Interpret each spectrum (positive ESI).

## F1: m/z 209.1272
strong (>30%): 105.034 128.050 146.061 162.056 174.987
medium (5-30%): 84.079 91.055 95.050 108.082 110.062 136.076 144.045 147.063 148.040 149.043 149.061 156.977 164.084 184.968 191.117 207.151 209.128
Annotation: Ion formula probably C11H17N2O2+. (p = 0.88). Elutes at 40 s.
Peaks: 209.128 = precursor; 149.061 = C9H9O2+ loss of C2H8N2; 146.061 = C9H8NO+ loss of C2H9NO; 136.076 = C8H10NO+ loss of C3H7NO; 128.050 = C9H6N+ loss of C2H11NO2; 110.062 = C6H8NO+ loss of C5H9NO; 108.082 = C7H10N+ loss of C4H7NO2; 105.034 = C7H5O+ loss of C4H12N2O; 95.050 = C6H7O+ loss of C5H10N2O; 91.055 = C7H7+ loss of C4H10N2O2

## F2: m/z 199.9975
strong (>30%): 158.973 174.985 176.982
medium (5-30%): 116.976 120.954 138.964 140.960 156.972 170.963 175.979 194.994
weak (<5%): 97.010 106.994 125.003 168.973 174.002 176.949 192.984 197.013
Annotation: Likely inorganic or metal-containing ion. (p = 0.80). Elutes at 8 s.

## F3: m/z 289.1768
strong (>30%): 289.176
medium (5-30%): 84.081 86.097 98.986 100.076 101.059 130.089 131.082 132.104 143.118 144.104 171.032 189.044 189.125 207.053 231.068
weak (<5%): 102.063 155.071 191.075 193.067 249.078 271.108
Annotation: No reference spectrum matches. No formula scored well. Losses from the precursor: C6H10O4 to 143.118, C8H13NO5 to 86.097. Small ions: 131.082 C5H11N2O2+, 86.097 C5H12N+, 84.081 C5H10N+. Elutes at 52 s.

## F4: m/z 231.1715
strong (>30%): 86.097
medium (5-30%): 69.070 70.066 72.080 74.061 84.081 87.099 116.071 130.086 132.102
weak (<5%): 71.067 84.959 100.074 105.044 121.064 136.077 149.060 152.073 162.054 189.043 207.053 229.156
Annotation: Tentatively H-Ile-Val-OH, CCC(C)C(N)C(=O)NC(C(=O)O)C(C)C or a related isomer (C11H22N2O3, [M+H]+). Class: Carboxylic acids and derivatives. (p = 0.56). Elutes at 42 s.
Possible structures for C11H22N2O3 [M+H]+ (probability): H-Ile-Val-OH, CCC(C)C(N)C(=O)NC(C(=O)O)C(C)C 0.11; Leucylvaline, CC(C)CC(N)C(=O)NC(C(=O)O)C(C)C 0.09; not listed 0.80
Peaks: 132.102 = C6H14NO2+ loss of C5H9NO; 130.086 = C6H12NO2+ loss of C5H11NO; 116.071 = C5H10NO2+ loss of C6H13NO; 86.097 = C5H12N+ loss of C6H11NO3; 84.081 = C5H10N+ loss of C6H13NO3; 74.061 = C3H8NO+ loss of C8H15NO2; 72.080 = C4H10N+ loss of C7H13NO3; 70.066 = C4H8N+ loss of C7H15NO3; 69.070 = C5H9+ loss of C6H14N2O3

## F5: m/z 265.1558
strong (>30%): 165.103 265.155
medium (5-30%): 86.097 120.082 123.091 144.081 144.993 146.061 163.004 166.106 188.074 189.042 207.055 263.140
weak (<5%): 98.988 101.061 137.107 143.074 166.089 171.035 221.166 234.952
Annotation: Likely formula C14H20N2O3 ([M+H]+, ion C14H21N2O3+). (p = 0.77). Elutes at 50 s.
Peaks: 265.155 = precursor; 221.166 = C13H21N2O+ loss of CO2; 165.103 = C9H13N2O+ loss of C5H8O2; 146.061 = C9H8NO+ loss of C5H13NO2; 144.081 = C10H10N+ loss of C4H11NO3; 120.082 = C8H10N+ loss of C6H11NO3; 101.061 = C5H9O2+ loss of C9H12N2O; 86.097 = C5H12N+ loss of C9H9NO3

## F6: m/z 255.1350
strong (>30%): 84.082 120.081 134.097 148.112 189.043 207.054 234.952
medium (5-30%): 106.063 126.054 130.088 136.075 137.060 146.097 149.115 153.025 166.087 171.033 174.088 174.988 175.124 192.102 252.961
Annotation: Likely formula C12H18N2O4 ([M+H]+, ion C12H19N2O4+). (p = 0.75). Elutes at 49 s.
Peaks: 192.102 = C11H14NO2+ loss of CH5NO2; 175.124 = C11H15N2+ loss of CH4O4; 166.087 = C9H12NO2+ loss of C3H7NO2; 148.112 = C10H14N+ loss of C2H5NO4; 146.097 = C10H12N+ loss of C2H7NO4; 137.060 = C8H9O2+ loss of C4H10N2O2; 136.075 = C8H10NO+ loss of C4H9NO3; 134.097 = C9H12N+ loss of C3H7NO4; 130.088 = C6H12NO2+ loss of C6H7NO2; 120.081 = C8H10N+ loss of C4H9NO4; 84.082 = C5H10N+ loss of C7H9NO4

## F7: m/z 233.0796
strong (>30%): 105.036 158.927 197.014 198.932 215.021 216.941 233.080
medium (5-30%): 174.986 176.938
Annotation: Likely inorganic or metal-containing ion. A better scan would help confirm this. (p = 0.76). Elutes at 2 s.

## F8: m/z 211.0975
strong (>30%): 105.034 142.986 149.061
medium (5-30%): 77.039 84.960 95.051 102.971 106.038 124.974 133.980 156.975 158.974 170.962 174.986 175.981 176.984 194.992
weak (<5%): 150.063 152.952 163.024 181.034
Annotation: Likely 2-(2-Hydroxyethoxy)ethyl benzoate, O=C(OCCOCCO)c1ccccc1 (C11H14O4, [M+H]+). Class: Benzene and substituted derivatives. (p = 0.72). Elutes at 13 s.
Possible structures for C11H14O4 [M+H]+ (probability): 2-(2-Hydroxyethoxy)ethyl benzoate, O=C(OCCOCCO)c1ccccc1 0.72; not listed 0.28
Peaks: 149.061 = C9H9O2+ (*CCOC(=O)c1ccccc1); 105.034 = C7H5O+ benzoyl; 77.039 = C6H5+ phenyl

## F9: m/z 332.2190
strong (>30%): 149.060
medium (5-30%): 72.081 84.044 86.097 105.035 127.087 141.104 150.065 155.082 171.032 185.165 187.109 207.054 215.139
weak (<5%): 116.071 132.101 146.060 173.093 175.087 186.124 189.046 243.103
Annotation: Ion formula probably C15H30N3O5+. (p = 0.54). Elutes at 49 s.
Peaks: 215.139 = C10H19N2O3+ loss of C5H11NO2; 187.109 = C8H15N2O3+ loss of C7H15NO2; 186.124 = C8H16N3O2+ loss of C7H14O3; 185.165 = C10H21N2O+ loss of C5H9NO4; 155.082 = C7H11N2O2+ loss of C8H19NO3; 149.060 = C9H9O2+ loss of C6H21N3O3; 141.104 = C7H13N2O+ loss of C8H17NO4; 132.101 = C6H14NO2+; 127.087 = C6H11N2O+; 116.071 = C5H10NO2+; 105.035 = C7H5O+; 86.097 = C5H12N+; 84.044 = C4H6NO+; 72.081 = C4H10N+

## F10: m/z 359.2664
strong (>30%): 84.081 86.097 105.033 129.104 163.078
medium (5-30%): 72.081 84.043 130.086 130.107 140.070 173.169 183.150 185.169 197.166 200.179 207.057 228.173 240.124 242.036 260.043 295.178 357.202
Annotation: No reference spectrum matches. No formula scored well. Small ions: 129.104 C6H13N2O+, 86.097 C5H12N+, 84.081 C5H10N+, 72.081 C4H10N+. Elutes at 44 s.

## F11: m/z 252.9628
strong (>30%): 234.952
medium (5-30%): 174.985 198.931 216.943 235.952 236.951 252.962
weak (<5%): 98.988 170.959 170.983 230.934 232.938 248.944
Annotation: Likely inorganic or metal-containing ion. (p = 0.80). Elutes at 3 s.

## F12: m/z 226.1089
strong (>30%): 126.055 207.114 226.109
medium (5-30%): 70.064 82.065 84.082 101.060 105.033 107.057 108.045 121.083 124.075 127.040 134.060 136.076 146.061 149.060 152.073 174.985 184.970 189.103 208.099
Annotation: Likely formula C11H15NO4 ([M+H]+, ion C11H16NO4+). (p = 0.77). Elutes at 44 s.
Peaks: 226.109 = precursor; 208.099 = C11H14NO3+ loss of H2O; 149.060 = C9H9O2+ loss of C2H7NO2; 146.061 = C9H8NO+ loss of C2H8O3; 136.076 = C8H10NO+ loss of C3H6O3; 134.060 = C8H8NO+ loss of C3H8O3; 127.040 = C6H7O3+ loss of C5H9NO; 126.055 = C6H8NO2+ loss of C5H8O2; 108.045 = C6H6NO+ loss of C5H10O3; 105.033 = C7H5O+ loss of C4H11NO3; 101.060 = C5H9O2+ loss of C6H7NO2; 84.082 = C5H10N+ loss of C6H6O4; 82.065 = C5H8N+ loss of C6H8O4; 70.064 = C4H8N+ loss of C7H8O4

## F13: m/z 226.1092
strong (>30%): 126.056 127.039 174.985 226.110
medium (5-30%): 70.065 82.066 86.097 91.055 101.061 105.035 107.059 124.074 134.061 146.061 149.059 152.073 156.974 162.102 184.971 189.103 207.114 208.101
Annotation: Ion formula probably C11H16NO4+. (p = 0.57). Elutes at 45 s.
Peaks: 226.110 = precursor; 149.059 = C9H9O2+ loss of C2H7NO2; 146.061 = C9H8NO+ loss of C2H8O3; 134.061 = C8H8NO+ loss of C3H8O3; 127.039 = C6H7O3+ loss of C5H9NO; 126.056 = C6H8NO2+ loss of C5H8O2; 105.035 = C7H5O+ loss of C4H11NO3; 101.061 = C5H9O2+ loss of C6H7NO2; 91.055 = C7H7+ loss of C4H9NO4; 86.097 = C5H12N+ loss of C6H4O4; 82.066 = C5H8N+ loss of C6H8O4; 70.065 = C4H8N+ loss of C7H8O4

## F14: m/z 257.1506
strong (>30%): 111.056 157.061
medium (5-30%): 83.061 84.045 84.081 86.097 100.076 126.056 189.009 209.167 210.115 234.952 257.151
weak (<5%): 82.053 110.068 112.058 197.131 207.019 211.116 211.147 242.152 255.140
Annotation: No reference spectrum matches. No formula scored well. Small ions: 157.061 C6H9N2O3+, 111.056 C5H7N2O+, 86.097 C5H12N+, 84.081 C5H10N+, 84.045 C4H6NO+, 83.061 C4H7N2+. Elutes at 36 s.

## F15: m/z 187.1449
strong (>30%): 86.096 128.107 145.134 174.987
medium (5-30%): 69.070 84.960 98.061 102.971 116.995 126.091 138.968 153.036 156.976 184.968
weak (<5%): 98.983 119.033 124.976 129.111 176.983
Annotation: Best structure, with high confidence: N-(5-acetamidopentyl)acetamide, CC(=O)NCCCCCNC(C)=O (C9H18N2O2, [M+H]+). A better scan would help confirm this. (p = 0.93). Elutes at 42 s.
Possible structures for C9H18N2O2 [M+H]+ (probability): N-(5-acetamidopentyl)acetamide, CC(=O)NCCCCCNC(C)=O 0.93; not listed 0.07
Peaks: 145.134 = C7H17N2O+ loss of C2H2O; 128.107 = C7H14NO+ (*CCCCCNC(C)=O); 126.091 = C7H12NO+ loss of C2H7NO; 98.061 = C5H8NO+ loss of C4H11NO; 86.096 = C5H12N+ loss of C4H7NO2; 69.070 = C5H9+ loss of C4H10N2O2

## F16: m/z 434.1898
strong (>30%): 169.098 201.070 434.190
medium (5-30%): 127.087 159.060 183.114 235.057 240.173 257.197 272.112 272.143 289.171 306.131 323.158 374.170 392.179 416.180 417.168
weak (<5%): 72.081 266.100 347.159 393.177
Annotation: Likely formula C17H31N5O4S2 ([M+H]+, ion C17H32N5O4S2+). Class: Carboxylic acids and derivatives. (p = 0.84). Elutes at 27 s.
Peaks: 434.190 = precursor; 416.180 = C17H30N5O3S2+ loss of H2O; 392.179 = C15H30N5O3S2+ loss of C2H2O; 374.170 = C15H28N5O2S2+ loss of C2H4O2; 347.159 = C14H27N4O2S2+ loss of C3H5NO2; 306.131 = C12H24N3O2S2+ loss of C5H8N2O2; 289.171 = C12H25N4O2S+ loss of C5H7NO2S; 272.143 = C12H22N3O2S+ loss of C5H10N2O2S; 266.100 = C9H20N3O2S2+ loss of C8H12N2O2; 257.197 = C12H25N4O2+ loss of C5H7NO2S2; 240.173 = C12H22N3O2+ loss of C5H10N2O2S2; 183.114 = C9H15N2O2+; 169.098 = C8H13N2O2+; 159.060 = C6H11N2OS+; 127.087 = C6H11N2O+; 72.081 = C4H10N+

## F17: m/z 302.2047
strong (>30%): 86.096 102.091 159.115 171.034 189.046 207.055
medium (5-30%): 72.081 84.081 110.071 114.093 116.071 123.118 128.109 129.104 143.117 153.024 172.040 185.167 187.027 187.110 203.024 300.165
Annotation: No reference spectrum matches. No formula scored well. Small ions: 129.104 C6H13N2O+, 86.096 C5H12N+, 84.081 C5H10N+, 72.081 C4H10N+. Elutes at 49 s.

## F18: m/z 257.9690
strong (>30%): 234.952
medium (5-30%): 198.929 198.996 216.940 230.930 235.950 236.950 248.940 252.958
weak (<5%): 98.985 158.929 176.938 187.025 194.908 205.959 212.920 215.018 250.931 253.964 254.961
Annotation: Likely inorganic or metal-containing ion. (p = 0.80). Elutes at 3 s.

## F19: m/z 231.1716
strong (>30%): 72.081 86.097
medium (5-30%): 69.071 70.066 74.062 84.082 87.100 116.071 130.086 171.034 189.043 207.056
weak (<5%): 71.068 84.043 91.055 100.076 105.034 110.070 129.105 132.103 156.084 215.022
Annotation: Tentatively H-Ile-Val-OH, CCC(C)C(N)C(=O)NC(C(=O)O)C(C)C or a related isomer (C11H22N2O3, [M+H]+). Class: Carboxylic acids and derivatives. (p = 0.56). Elutes at 43 s.
Possible structures for C11H22N2O3 [M+H]+ (probability): H-Ile-Val-OH, CCC(C)C(N)C(=O)NC(C(=O)O)C(C)C 0.11; Leucylvaline, CC(C)CC(N)C(=O)NC(C(=O)O)C(C)C 0.09; not listed 0.80
Peaks: 130.086 = C6H12NO2+ loss of C5H11NO; 116.071 = C5H10NO2+ loss of C6H13NO; 91.055 = C7H7+ loss of C4H16N2O3; 86.097 = C5H12N+ loss of C6H11NO3; 84.082 = C5H10N+ loss of C6H13NO3; 74.062 = C3H8NO+ loss of C8H15NO2; 72.081 = C4H10N+ loss of C7H13NO3; 70.066 = C4H8N+ loss of C7H15NO3; 69.071 = C5H9+ loss of C6H14N2O3

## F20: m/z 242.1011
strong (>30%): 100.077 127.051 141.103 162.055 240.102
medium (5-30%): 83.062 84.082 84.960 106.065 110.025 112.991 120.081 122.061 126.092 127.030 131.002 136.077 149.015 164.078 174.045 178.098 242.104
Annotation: Ion formula C9H17NNaO5+; adduct and structure open. This ion alone may not settle the call. Elutes at 32 s.

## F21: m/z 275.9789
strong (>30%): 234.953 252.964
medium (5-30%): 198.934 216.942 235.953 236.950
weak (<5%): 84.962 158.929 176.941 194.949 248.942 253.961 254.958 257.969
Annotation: Likely inorganic or metal-containing ion. (p = 0.80). Elutes at 8 s.

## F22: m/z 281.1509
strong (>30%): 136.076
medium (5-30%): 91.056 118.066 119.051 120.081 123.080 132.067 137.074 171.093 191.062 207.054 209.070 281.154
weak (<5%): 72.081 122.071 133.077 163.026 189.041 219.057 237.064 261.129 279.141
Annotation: Tentatively Tyrosyl-Valine, CC(C)C(NC(=O)C(N)Cc1ccc(O)cc1)C(=O)O or a related isomer (C14H20N2O4, [M+H]+). Class: Carboxylic acids and derivatives. (p = 0.50). Elutes at 38 s.
Possible structures for C14H20N2O4 [M+H]+ (probability): Tyrosyl-Valine, CC(C)C(NC(=O)C(N)Cc1ccc(O)cc1)C(=O)O 0.50; Val-Tyr, CC(C)C(N)C(=O)NC(Cc1ccc(O)cc1)C(=O)O 0.04; not listed 0.46
Peaks: 281.154 = precursor; 171.093 = C11H11N2+ loss of C3H10O4; 136.076 = C8H10NO+ loss of C6H11NO3; 133.077 = C8H9N2+ loss of C6H12O4; 132.067 = C5H10NO3+ loss of C9H11NO; 123.080 = C8H11O+ loss of C6H10N2O3; 120.081 = C8H10N+ loss of C6H11NO4; 119.051 = C8H7O+ loss of C6H14N2O3; 118.066 = C8H8N+ loss of C6H13NO4; 91.056 = C7H7+ loss of C7H14N2O4; 72.081 = C4H10N+

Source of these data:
Sample origin: Homo sapiens
Acquired on: impact
Sample: extract: methanol-water (1:1); method: C18 reverse phase, positive ESI, Bruker Maxis Impact; clinical group: healthy; material: feces
Title: SEED Grants - - Fecal
